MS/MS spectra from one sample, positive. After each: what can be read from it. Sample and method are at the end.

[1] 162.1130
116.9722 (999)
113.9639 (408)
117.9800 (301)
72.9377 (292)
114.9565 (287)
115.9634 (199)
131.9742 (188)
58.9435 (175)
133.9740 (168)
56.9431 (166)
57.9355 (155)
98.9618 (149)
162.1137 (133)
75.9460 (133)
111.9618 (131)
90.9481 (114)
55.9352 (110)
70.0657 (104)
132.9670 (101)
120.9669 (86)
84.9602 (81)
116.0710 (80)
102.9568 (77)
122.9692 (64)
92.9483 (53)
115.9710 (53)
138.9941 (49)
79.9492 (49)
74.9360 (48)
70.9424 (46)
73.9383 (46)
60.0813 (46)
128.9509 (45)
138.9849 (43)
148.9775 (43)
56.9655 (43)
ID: Composition C7H16NO3+; not identified further. A better scan would help confirm this. Some main peaks are unassigned, so the spectrum may be mixed. Elutes at 0.2 min.

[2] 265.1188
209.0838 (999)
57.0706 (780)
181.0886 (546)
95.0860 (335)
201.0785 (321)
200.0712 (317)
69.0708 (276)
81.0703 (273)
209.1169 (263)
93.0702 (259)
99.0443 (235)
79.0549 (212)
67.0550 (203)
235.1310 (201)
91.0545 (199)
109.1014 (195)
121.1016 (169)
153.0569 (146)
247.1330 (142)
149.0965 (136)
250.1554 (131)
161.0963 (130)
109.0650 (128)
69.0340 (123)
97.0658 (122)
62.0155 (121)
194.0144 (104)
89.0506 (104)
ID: Composition C13H17N2O4+; not identified further. A better scan would help confirm this. Elutes at 0.5 min.
Annotated peaks: 57.0706 C4H9+; 67.0550 C5H7+ loss of C8H10N2O4; 69.0340 C4H5O+ loss of C9H12N2O3; 69.0708 C5H9+ loss of C8H8N2O4; 79.0549 C6H7+ loss of C7H10N2O4; 81.0703 C6H9+ loss of C7H8N2O4; 91.0545 C7H7+ loss of C6H10N2O4; 93.0702 C7H9+ loss of C6H8N2O4; 95.0860 C7H11+ loss of C6H6N2O4; 97.0658 C6H9O+ loss of C7H8N2O3; 99.0443 C5H7O2+ loss of C8H10N2O2; 109.0650 C7H9O+ loss of C6H8N2O3; 109.1014 C8H13+ loss of C5H4N2O4; 121.1016 C9H13+ loss of C4H4N2O4; 149.0965 C10H13O+ loss of C3H4N2O3; 153.0569 C11H7N+•; 161.0963 C11H13O+ loss of C2H4N2O3; 200.0712 C12H10NO2+ loss of CH7NO2; 201.0785 C12H11NO2+•; 209.1169 C12H17O3+ loss of CN2O

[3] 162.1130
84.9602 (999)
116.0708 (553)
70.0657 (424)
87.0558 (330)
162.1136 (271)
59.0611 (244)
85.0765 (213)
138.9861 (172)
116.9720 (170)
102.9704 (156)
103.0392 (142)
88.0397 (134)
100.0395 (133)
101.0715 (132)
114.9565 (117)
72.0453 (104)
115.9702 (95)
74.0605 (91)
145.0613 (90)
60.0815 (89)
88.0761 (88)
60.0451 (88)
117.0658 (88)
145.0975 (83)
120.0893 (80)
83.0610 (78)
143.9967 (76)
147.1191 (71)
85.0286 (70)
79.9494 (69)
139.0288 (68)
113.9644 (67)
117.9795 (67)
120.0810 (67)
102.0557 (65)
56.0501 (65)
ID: Composition C7H16NO3+; not identified further. Elutes at 0.6 min.

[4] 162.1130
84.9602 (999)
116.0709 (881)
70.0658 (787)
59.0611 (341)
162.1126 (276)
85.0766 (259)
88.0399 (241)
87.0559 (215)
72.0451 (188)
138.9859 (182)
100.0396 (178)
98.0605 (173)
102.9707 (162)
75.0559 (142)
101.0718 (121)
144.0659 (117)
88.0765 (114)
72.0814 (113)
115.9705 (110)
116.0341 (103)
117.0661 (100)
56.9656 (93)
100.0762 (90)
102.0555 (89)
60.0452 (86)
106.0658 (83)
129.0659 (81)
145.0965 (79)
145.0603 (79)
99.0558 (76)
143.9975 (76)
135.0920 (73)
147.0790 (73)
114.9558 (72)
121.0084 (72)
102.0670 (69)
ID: Composition C7H16NO3+; not identified further. Elutes at 1.9 min.

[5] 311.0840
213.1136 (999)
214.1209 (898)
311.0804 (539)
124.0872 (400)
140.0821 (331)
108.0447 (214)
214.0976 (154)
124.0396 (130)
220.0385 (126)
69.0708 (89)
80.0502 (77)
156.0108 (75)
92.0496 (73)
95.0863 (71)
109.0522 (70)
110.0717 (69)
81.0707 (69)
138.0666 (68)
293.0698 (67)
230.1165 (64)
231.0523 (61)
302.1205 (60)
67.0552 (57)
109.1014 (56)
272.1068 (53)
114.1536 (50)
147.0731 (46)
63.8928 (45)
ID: Likely formula C12H14N4O4S ([M+H]+, ion C12H15N4O4S+). Elutes at 2.4 min.
Annotated peaks: 67.0552 C5H7+; 69.0708 C5H9+; 80.0502 C5H6N+; 81.0707 C6H9+; 92.0496 C6H6N+; 95.0863 C7H11+; 108.0447 C6H6NO+; 109.1014 C8H13+; 110.0717 C5H8N3+; 124.0396 C6H6NO2+ loss of C6H9N3O2S; 124.0872 C6H10N3+ loss of C6H5NO4S; 138.0666 C6H8N3O+ loss of C6H7NO3S; 140.0821 C6H10N3O+ loss of C6H5NO3S; 156.0108 C6H6NO2S+ loss of C6H9N3O2; 213.1136 C12H13N4+ loss of H2O4S; 214.0976 C12H12N3O+ loss of H3NO3S; 214.1209 C12H14N4+•; 220.0385 C6H10N3O4S+ loss of C6H5N; 231.0523 C10H7N4O3+ loss of C2H8OS; 293.0698 C12H13N4O3S+ loss of H2O; 311.0804 precursor

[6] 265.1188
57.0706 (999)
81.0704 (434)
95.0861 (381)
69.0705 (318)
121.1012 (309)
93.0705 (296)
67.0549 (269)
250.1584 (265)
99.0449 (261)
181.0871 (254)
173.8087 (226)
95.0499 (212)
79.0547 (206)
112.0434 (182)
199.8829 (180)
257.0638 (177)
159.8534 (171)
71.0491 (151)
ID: Ion formula probably C13H17N2O4+. Elutes at 2.6 min.
Annotated peaks: 57.0706 C4H9+; 67.0549 C5H7+ loss of C8H10N2O4; 69.0705 C5H9+ loss of C8H8N2O4; 71.0491 C4H7O+ loss of C9H10N2O3; 79.0547 C6H7+ loss of C7H10N2O4; 81.0704 C6H9+ loss of C7H8N2O4; 93.0705 C7H9+ loss of C6H8N2O4; 95.0499 C6H7O+ loss of C7H10N2O3; 95.0861 C7H11+ loss of C6H6N2O4; 99.0449 C5H7O2+ loss of C8H10N2O2; 121.1012 C9H13+ loss of C4H4N2O4

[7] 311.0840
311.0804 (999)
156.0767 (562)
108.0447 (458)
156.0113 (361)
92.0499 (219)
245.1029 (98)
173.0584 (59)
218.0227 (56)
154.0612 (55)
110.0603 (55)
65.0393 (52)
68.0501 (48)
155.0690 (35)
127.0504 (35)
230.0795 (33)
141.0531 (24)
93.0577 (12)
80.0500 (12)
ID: [M+H]+ of C12H14N4O4S; probably Sulfadimethoxine, COc1cc(NS(=O)(=O)c2ccc(N)cc2)nc(OC)n1 or a near isomer. Elutes at 3.9 min.
Possible structures for C12H14N4O4S [M+H]+ (probability): Sulfadimethoxine, COc1cc(NS(=O)(=O)c2ccc(N)cc2)nc(OC)n1 (0.37); Sulfadoxine, COc1ncnc(NS(=O)(=O)c2ccc(N)cc2)c1OC (0.11); sulphamoprine, COc1cc(OC)nc(NS(=O)(=O)c2ccc(N)cc2)n1 (0.04); something else (0.48)
Annotated peaks: 65.0393 C5H5+; 68.0501 C4H6N+; 92.0499 C6H6N+; 108.0447 C6H6NO+; 110.0603 C6H8NO+; 127.0504 C5H7N2O2+ loss of C7H8N2O2S; 154.0612 C6H8N3O2+ loss of C6H7NO2S; 156.0113 C6H6NO2S+ loss of C6H9N3O2; 156.0767 C6H10N3O2+ loss of C6H5NO2S; 173.0584 C9H7N3O+•; 218.0227 C6H8N3O4S+ loss of C6H7N; 245.1029 C12H13N4O2+ loss of H2O2S; 311.0804 precursor

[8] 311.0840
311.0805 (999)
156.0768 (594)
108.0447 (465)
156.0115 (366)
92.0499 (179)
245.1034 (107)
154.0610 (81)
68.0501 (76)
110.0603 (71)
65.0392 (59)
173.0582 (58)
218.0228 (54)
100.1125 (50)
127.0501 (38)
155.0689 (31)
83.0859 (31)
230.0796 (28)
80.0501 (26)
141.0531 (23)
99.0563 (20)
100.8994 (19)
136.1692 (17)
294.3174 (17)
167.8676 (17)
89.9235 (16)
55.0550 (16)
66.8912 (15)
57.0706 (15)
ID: [M+H]+ of C12H14N4O4S; probably Sulfadimethoxine, COc1cc(NS(=O)(=O)c2ccc(N)cc2)nc(OC)n1 or a near isomer. Elutes at 4.4 min.
Possible structures for C12H14N4O4S [M+H]+ (probability): Sulfadimethoxine, COc1cc(NS(=O)(=O)c2ccc(N)cc2)nc(OC)n1 (0.37); Sulfadoxine, COc1ncnc(NS(=O)(=O)c2ccc(N)cc2)c1OC (0.11); sulphamoprine, COc1cc(OC)nc(NS(=O)(=O)c2ccc(N)cc2)n1 (0.04); something else (0.48)
Annotated peaks: 65.0392 C5H5+; 68.0501 C4H6N+; 80.0501 C5H6N+; 83.0859 C6H11+; 92.0499 C6H6N+; 108.0447 C6H6NO+; 110.0603 C6H8NO+; 127.0501 C5H7N2O2+ loss of C7H8N2O2S; 154.0610 C6H8N3O2+ loss of C6H7NO2S; 156.0115 C6H6NO2S+ loss of C6H9N3O2; 156.0768 C6H10N3O2+ loss of C6H5NO2S; 218.0228 C6H8N3O4S+ loss of C6H7N; 245.1034 C12H13N4O2+ loss of H2O2S; 311.0805 precursor

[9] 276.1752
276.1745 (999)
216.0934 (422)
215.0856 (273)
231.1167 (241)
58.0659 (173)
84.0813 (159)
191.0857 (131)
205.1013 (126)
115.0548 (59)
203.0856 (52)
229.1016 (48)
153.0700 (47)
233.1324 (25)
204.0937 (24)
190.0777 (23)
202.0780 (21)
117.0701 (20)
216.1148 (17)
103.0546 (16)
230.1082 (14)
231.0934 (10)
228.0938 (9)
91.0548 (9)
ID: Likely cyclobenzaprine, CN(C)CCC=C1c2ccccc2C=Cc2ccccc21 (C20H21N, [M+H]+). Likely class: Dibenzocycloheptenes. Elutes at 4.4 min.
Possible structures for C20H21N [M+H]+ (probability): cyclobenzaprine, CN(C)CCC=C1c2ccccc2C=Cc2ccccc21 (0.76); something else (0.24)
Annotated peaks: 58.0659 C3H8N+ dimethyliminium; 84.0813 C5H10N+ loss of C15H12; 115.0548 C9H7+ loss of C11H15N; 117.0701 C9H9+ loss of C11H13N; 153.0700 C12H9+ loss of C8H13N; 191.0857 C15H11+ loss of C5H11N; 203.0856 C16H11+ from *C=C1c2ccccc2C=Cc2ccccc21; 205.1013 C16H13+ from *C=C1c2ccccc2C=Cc2ccccc21; 216.0934 C17H12+•; 231.1167 C18H15+ loss of C2H7N; 233.1324 C18H17+ loss of C2H5N; 276.1745 precursor

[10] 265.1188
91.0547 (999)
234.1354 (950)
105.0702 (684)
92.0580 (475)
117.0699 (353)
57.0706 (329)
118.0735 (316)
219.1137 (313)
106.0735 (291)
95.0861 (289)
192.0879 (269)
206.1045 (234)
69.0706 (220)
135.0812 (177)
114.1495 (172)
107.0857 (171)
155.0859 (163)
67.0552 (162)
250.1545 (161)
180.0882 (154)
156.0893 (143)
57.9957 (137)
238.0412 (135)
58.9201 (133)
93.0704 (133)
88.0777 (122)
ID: Ion formula probably C13H17N2O4+. Elutes at 4.5 min.
Annotated peaks: 57.0706 C4H9+; 67.0552 C5H7+ loss of C8H10N2O4; 69.0706 C5H9+ loss of C8H8N2O4; 91.0547 C7H7+ loss of C6H10N2O4; 93.0704 C7H9+ loss of C6H8N2O4; 95.0861 C7H11+ loss of C6H6N2O4; 105.0702 C8H9+ loss of C5H8N2O4; 107.0857 C8H11+ loss of C5H6N2O4; 117.0699 C9H9+ loss of C4H8N2O4; 135.0812 C9H11O+ loss of C4H6N2O3; 155.0859 C12H11+ loss of CH6N2O4; 206.1045 C11H14N2O2+•; 219.1137 C12H15N2O2+ loss of CH2O2

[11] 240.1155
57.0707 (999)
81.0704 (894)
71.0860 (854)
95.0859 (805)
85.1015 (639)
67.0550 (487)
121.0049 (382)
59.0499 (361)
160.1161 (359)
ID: Ion formula probably C13H19ClNO+. Elutes at 5.1 min.
Annotated peaks: 57.0707 C4H9+ loss of C9H10ClNO; 59.0499 C3H7O+ loss of C10H12ClN; 67.0550 C5H7+ loss of C8H12ClNO; 71.0860 C5H11+ loss of C8H8ClNO; 81.0704 C6H9+ loss of C7H10ClNO; 85.1015 C6H13+ loss of C7H6ClNO; 95.0859 C7H11+ loss of C6H8ClNO

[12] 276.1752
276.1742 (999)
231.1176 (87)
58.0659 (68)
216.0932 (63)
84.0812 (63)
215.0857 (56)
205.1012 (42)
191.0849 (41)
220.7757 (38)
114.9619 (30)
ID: Likely cyclobenzaprine, CN(C)CCC=C1c2ccccc2C=Cc2ccccc21 (C20H21N, [M+H]+). Likely class: Dibenzocycloheptenes. Elutes at 5.2 min.
Possible structures for C20H21N [M+H]+ (probability): cyclobenzaprine, CN(C)CCC=C1c2ccccc2C=Cc2ccccc21 (0.74); something else (0.26)
Annotated peaks: 58.0659 C3H8N+ dimethyliminium; 84.0812 C5H10N+ loss of C15H12; 191.0849 C15H11+ loss of C5H11N; 205.1012 C16H13+ from *C=C1c2ccccc2C=Cc2ccccc21; 216.0932 C17H12+•; 231.1176 C18H15+ loss of C2H7N; 276.1742 precursor

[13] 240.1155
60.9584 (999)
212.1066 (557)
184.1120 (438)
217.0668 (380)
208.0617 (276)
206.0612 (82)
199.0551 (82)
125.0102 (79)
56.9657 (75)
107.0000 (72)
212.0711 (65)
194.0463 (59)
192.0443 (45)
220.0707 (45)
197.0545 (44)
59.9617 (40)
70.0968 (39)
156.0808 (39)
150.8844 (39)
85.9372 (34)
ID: Ion formula probably C13H19ClNO+. A better scan would help confirm this. Some main peaks are unassigned, so the spectrum may be mixed. Elutes at 5.5 min.

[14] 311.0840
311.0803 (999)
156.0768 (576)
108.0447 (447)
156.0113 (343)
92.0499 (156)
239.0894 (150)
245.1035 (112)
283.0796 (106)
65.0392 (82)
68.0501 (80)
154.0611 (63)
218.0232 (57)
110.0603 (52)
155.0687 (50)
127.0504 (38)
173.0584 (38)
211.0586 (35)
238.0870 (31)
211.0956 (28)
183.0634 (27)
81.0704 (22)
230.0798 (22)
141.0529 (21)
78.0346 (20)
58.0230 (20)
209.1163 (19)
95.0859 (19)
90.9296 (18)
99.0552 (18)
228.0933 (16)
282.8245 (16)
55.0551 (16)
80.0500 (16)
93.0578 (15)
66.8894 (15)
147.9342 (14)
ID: [M+H]+ of C12H14N4O4S; probably Sulfadimethoxine, COc1cc(NS(=O)(=O)c2ccc(N)cc2)nc(OC)n1 or a near isomer. Elutes at 5.7 min.
Possible structures for C12H14N4O4S [M+H]+ (probability): Sulfadimethoxine, COc1cc(NS(=O)(=O)c2ccc(N)cc2)nc(OC)n1 (0.36); Sulfadoxine, COc1ncnc(NS(=O)(=O)c2ccc(N)cc2)c1OC (0.11); sulphamoprine, COc1cc(OC)nc(NS(=O)(=O)c2ccc(N)cc2)n1 (0.04); something else (0.49)
Annotated peaks: 65.0392 C5H5+; 68.0501 C4H6N+; 92.0499 C6H6N+; 108.0447 C6H6NO+; 110.0603 C6H8NO+; 127.0504 C5H7N2O2+ loss of C7H8N2O2S; 154.0611 C6H8N3O2+ loss of C6H7NO2S; 156.0113 C6H6NO2S+ loss of C6H9N3O2; 156.0768 C6H10N3O2+ loss of C6H5NO2S; 218.0232 C6H8N3O4S+ loss of C6H7N; 239.0894 C10H13N3O4+•; 245.1035 C12H13N4O2+ loss of H2O2S; 311.0803 precursor

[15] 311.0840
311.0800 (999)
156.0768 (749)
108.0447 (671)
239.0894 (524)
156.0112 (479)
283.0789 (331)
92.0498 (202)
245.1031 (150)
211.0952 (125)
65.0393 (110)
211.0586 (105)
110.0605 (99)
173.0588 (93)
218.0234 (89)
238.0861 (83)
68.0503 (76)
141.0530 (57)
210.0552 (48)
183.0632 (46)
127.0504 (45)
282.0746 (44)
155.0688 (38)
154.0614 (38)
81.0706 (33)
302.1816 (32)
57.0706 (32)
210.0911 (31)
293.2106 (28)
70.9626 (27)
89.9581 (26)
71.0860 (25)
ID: [M+H]+ of C12H14N4O4S; probably Sulfadimethoxine, COc1cc(NS(=O)(=O)c2ccc(N)cc2)nc(OC)n1 or a near isomer. Elutes at 6.2 min.
Possible structures for C12H14N4O4S [M+H]+ (probability): Sulfadimethoxine, COc1cc(NS(=O)(=O)c2ccc(N)cc2)nc(OC)n1 (0.45); Sulfadoxine, COc1ncnc(NS(=O)(=O)c2ccc(N)cc2)c1OC (0.16); sulphamoprine, COc1cc(OC)nc(NS(=O)(=O)c2ccc(N)cc2)n1 (0.07); something else (0.32)
Annotated peaks: 57.0706 C4H9+; 65.0393 C5H5+; 68.0503 C4H6N+; 81.0706 C6H9+; 92.0498 C6H6N+; 108.0447 C6H6NO+; 110.0605 C6H8NO+; 127.0504 C5H7N2O2+ loss of C7H8N2O2S; 154.0614 C6H8N3O2+ loss of C6H7NO2S; 156.0112 C6H6NO2S+ loss of C6H9N3O2; 156.0768 C6H10N3O2+ loss of C6H5NO2S; 173.0588 C9H7N3O+•; 211.0586 C8H9N3O4+•; 211.0952 C9H13N3O3+•; 218.0234 C6H8N3O4S+ loss of C6H7N; 239.0894 C10H13N3O4+•; 245.1031 C12H13N4O2+ loss of H2O2S; 311.0800 precursor

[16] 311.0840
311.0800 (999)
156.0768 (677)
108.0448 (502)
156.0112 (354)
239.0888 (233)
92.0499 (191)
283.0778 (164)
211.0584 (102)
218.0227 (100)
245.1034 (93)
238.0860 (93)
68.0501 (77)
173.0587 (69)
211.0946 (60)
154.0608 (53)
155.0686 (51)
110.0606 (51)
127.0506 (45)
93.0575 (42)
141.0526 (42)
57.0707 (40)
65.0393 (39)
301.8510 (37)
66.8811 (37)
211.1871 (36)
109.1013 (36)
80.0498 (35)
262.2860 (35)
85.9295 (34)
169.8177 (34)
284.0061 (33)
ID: [M+H]+ of C12H14N4O4S; a weak lead is Sulfadimethoxine, COc1cc(NS(=O)(=O)c2ccc(N)cc2)nc(OC)n1 or something close to it. Elutes at 6.7 min.
Possible structures for C12H14N4O4S [M+H]+ (probability): Sulfadimethoxine, COc1cc(NS(=O)(=O)c2ccc(N)cc2)nc(OC)n1 (0.45); Sulfadoxine, COc1ncnc(NS(=O)(=O)c2ccc(N)cc2)c1OC (0.16); sulphamoprine, COc1cc(OC)nc(NS(=O)(=O)c2ccc(N)cc2)n1 (0.07); something else (0.32)
Annotated peaks: 57.0707 C4H9+; 65.0393 C5H5+; 68.0501 C4H6N+; 80.0498 C5H6N+; 92.0499 C6H6N+; 108.0448 C6H6NO+; 109.1013 C8H13+; 110.0606 C6H8NO+; 127.0506 C5H7N2O2+ loss of C7H8N2O2S; 154.0608 C6H8N3O2+ loss of C6H7NO2S; 156.0112 C6H6NO2S+ loss of C6H9N3O2; 156.0768 C6H10N3O2+ loss of C6H5NO2S; 173.0587 C9H7N3O+•; 211.0584 C8H9N3O4+•; 218.0227 C6H8N3O4S+ loss of C6H7N; 245.1034 C12H13N4O2+ loss of H2O2S; 311.0800 precursor

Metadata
Instrument: Q Exactive Plus
Preparation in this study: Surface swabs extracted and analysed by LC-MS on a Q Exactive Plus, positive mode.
Run type: standard
Method: positive mode, Q Exactive Plus
Data set: 06242021-swab-project- -run-by
MassIVE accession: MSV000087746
